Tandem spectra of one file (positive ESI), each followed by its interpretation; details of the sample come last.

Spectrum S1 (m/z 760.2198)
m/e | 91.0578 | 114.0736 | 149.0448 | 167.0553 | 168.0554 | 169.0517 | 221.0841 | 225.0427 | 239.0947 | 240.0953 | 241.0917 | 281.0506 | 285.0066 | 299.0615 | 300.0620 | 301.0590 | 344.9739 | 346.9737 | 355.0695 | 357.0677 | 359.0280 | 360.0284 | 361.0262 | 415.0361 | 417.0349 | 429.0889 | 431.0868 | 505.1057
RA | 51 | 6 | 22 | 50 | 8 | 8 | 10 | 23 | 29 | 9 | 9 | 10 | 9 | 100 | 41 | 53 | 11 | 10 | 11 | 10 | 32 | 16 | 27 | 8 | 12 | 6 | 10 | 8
Not annotated. Eluted at 11.5 min.

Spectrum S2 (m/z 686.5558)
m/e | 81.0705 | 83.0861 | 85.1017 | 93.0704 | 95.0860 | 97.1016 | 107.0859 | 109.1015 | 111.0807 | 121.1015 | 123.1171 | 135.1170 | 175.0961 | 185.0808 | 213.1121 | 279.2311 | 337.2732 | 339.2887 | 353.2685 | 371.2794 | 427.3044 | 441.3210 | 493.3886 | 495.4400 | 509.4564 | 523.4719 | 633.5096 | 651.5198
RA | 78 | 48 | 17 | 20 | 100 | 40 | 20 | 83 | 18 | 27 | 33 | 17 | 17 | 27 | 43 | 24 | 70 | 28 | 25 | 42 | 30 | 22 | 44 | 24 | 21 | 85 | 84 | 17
Assigned ions: 633.5096 C39H69O6+, 523.4719 C33H63O4+, 109.1015 C8H13+, 95.0860 C7H11+, 83.0861 C6H11+, 81.0705 C6H9+. Tentative composition C39H76NO8+. Eluted at 11.5 min.

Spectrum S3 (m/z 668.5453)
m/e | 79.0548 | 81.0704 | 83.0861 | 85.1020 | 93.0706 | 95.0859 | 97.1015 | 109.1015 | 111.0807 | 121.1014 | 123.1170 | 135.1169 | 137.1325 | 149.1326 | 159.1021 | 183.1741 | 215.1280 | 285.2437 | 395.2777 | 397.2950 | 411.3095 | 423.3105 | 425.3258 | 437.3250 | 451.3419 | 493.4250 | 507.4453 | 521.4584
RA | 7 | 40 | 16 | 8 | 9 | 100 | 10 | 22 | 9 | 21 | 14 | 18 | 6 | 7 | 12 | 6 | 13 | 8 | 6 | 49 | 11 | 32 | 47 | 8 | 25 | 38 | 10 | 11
Tentative composition C39H74NO7+. Eluted at 11.6 min.

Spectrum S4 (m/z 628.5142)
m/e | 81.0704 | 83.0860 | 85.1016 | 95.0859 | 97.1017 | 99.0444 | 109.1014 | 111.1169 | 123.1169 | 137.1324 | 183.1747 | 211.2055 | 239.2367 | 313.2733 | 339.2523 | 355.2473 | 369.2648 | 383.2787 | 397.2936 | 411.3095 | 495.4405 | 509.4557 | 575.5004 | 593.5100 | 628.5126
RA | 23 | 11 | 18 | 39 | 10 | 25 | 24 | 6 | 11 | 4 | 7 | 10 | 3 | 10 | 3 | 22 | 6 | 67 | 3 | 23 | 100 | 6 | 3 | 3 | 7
The ion is C36H70NO7+. Eluted at 11.7 min.

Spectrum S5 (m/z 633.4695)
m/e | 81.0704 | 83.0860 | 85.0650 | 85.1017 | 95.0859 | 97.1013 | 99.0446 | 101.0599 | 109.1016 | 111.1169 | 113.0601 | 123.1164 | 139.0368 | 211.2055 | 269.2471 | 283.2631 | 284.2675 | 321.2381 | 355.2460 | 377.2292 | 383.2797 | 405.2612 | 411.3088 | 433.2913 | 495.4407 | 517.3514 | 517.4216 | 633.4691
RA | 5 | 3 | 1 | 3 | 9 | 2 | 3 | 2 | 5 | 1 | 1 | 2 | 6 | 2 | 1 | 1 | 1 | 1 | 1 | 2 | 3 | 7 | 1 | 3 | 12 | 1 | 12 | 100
The ion is C36H66NaO7+. Likely class: Glycerolipids. This ion alone may not settle the call. Eluted at 11.7 min.

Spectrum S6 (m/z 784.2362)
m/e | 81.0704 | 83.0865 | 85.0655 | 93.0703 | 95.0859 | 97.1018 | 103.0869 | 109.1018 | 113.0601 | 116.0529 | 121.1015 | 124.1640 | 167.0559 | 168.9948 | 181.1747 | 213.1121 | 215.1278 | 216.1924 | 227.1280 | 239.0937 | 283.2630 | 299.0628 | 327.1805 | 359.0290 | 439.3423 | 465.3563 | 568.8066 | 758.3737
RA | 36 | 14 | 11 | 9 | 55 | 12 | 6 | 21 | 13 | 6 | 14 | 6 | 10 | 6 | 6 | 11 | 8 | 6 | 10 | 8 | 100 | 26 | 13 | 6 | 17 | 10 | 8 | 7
No annotation. Eluted at 11.7 min.

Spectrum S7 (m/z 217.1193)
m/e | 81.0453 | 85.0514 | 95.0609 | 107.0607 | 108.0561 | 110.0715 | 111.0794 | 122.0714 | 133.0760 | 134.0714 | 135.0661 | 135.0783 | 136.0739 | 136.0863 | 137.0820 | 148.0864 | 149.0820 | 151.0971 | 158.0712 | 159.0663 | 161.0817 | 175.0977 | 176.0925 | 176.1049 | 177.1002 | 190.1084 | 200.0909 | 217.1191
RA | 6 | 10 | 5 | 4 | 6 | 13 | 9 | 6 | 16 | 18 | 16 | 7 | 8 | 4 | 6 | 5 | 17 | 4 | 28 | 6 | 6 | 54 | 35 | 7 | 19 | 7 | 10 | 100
Tentative composition C10H13N6+. Eluted at 11.7 min.

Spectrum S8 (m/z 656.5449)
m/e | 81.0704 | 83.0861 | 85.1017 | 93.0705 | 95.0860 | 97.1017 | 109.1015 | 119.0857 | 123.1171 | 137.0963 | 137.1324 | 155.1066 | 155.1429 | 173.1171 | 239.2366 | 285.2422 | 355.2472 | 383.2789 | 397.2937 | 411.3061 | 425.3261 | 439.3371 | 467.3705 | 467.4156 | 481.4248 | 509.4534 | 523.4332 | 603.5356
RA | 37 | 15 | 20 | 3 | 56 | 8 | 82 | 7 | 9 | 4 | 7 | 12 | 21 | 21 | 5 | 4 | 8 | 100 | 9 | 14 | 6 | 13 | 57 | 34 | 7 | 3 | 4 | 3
Fragments: 173.1171 C9H17O3+, 155.1429 C10H19O+, 109.1015 C8H13+, 95.0860 C7H11+, 85.1017 C6H13+, 81.0704 C6H9+. Tentative composition C38H74NO7+. Eluted at 11.8 min.

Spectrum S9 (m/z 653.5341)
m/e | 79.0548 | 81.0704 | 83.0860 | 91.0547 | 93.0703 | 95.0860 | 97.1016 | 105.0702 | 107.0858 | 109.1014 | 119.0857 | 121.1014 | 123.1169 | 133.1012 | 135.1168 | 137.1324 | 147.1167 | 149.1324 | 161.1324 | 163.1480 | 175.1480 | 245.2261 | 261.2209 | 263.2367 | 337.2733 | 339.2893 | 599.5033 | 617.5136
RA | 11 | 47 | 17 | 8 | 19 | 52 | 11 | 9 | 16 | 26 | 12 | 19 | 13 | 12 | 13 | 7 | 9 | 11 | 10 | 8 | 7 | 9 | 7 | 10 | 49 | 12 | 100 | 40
Tentative composition C39H73O7+. Eluted at 11.8 min.

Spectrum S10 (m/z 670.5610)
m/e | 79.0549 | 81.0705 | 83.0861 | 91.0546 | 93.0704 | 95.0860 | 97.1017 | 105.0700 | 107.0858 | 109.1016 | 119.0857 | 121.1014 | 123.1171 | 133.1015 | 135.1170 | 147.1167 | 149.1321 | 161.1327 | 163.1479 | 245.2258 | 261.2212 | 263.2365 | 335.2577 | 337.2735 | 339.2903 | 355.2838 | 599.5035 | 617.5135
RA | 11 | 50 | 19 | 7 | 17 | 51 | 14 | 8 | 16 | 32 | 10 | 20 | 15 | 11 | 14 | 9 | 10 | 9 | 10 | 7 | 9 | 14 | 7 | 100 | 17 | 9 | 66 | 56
Fragment formulas: 599.5035 C39H67O4+, 109.1016 C8H13+, 95.0860 C7H11+, 81.0705 C6H9+. The ion is C39H76NO7+. Eluted at 11.8 min.

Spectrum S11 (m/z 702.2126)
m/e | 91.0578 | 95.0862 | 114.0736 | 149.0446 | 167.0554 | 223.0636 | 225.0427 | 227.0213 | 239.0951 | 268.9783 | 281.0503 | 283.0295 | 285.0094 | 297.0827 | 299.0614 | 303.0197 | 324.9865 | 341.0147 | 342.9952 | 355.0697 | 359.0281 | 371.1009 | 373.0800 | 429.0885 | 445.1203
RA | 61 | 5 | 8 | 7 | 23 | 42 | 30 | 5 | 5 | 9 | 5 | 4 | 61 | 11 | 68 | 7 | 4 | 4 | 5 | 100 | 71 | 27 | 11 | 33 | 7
Reads as siloxane background ion. Eluted at 11.9 min.

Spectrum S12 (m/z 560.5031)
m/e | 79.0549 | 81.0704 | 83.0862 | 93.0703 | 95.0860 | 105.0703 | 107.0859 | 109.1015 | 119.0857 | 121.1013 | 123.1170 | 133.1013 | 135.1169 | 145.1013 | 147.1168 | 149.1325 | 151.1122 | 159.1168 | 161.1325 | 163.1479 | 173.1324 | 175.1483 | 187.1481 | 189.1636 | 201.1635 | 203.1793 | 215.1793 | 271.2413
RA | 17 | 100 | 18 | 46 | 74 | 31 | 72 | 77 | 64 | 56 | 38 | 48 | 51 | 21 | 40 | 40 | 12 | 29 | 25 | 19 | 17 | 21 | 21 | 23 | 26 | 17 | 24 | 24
Tentative composition C36H66NO3+. Eluted at 11.9 min.

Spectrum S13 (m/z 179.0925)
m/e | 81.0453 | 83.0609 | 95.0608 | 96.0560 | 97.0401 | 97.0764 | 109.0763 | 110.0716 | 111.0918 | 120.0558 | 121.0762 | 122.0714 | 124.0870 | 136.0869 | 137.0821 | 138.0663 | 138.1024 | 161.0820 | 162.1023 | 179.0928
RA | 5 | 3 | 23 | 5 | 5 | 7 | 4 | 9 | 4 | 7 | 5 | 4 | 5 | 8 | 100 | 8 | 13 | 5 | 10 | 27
C8H11N4O+; most likely C8H10N4O as [M+H]+. No structure assigned. Eluted at 11.9 min.

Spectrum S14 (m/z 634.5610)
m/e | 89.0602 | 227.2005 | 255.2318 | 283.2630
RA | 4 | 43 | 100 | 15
Tentative composition C36H76NO7+. Eluted at 12.0 min.

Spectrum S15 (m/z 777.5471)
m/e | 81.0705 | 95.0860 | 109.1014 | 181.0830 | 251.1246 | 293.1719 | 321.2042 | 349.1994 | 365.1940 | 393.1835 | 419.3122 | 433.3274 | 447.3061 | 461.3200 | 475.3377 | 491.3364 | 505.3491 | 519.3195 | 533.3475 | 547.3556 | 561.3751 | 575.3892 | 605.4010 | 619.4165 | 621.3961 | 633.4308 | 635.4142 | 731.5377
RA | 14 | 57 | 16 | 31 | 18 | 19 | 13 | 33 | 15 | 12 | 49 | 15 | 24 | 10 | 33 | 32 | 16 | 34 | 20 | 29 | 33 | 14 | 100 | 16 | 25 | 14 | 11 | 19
Tentative composition C43H78NaO10+. Eluted at 12.0 min.

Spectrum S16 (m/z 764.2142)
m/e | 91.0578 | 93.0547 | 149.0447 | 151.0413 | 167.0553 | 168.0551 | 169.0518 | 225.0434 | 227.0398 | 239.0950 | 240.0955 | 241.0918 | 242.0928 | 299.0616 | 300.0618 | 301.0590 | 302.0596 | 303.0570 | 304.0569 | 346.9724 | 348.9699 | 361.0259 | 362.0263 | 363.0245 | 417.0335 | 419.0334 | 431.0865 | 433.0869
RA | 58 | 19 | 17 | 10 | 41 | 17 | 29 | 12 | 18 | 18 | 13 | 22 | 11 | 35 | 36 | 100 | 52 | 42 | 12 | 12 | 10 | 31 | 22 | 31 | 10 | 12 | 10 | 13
No annotation. Eluted at 12.1 min.

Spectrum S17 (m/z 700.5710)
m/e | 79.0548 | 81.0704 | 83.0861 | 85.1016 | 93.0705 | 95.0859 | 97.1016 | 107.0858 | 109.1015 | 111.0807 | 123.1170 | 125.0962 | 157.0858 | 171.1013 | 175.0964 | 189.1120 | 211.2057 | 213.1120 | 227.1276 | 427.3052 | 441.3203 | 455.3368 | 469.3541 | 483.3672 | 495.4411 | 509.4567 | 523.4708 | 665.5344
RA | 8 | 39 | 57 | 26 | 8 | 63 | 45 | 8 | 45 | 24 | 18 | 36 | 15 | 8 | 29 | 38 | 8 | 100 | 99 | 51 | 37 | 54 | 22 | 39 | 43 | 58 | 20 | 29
Fragments: 509.4567 C32H61O4+, 455.3368 C26H47O6+, 227.1276 C12H19O4+, 213.1120 C11H17O4+, 95.0859 C7H11+, 83.0861 C6H11+. Tentative composition C40H78NO8+. Eluted at 12.1 min.

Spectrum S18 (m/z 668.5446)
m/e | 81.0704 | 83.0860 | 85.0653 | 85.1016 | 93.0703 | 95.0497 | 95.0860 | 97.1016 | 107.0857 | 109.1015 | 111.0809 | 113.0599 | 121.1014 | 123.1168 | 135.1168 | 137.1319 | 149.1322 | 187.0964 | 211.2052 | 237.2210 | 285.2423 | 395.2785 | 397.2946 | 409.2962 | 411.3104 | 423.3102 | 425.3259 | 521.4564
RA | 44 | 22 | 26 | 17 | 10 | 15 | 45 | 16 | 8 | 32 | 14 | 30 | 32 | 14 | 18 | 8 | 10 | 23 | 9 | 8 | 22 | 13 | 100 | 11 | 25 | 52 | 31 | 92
Main product ions: 521.4564 C33H61O4+, 95.0860 C7H11+, 81.0704 C6H9+. Tentative composition C39H74NO7+. Likely class: Glycerolipids. Eluted at 12.1 min.

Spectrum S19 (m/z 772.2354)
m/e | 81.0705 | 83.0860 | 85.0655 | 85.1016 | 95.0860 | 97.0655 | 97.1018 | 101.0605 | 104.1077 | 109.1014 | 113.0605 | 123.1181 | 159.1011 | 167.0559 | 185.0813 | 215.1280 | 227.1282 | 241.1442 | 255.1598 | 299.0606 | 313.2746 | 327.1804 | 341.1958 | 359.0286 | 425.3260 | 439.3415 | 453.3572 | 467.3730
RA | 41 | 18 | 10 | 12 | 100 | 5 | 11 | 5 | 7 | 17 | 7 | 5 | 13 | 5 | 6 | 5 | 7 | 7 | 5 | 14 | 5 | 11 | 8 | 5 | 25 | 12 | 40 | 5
Unassigned. Eluted at 12.1 min.

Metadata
MS platform: Q Exactive
Run details: run type: standard; method: Q Exactive, positive mode, top5 DDA; material: standard 7-hydroxy-L-NGG
Title: Pseudonitzschia Cell Extracts 191228
Tags: Pseudo-Nitzschia, Metabolomics, GNPS
Repository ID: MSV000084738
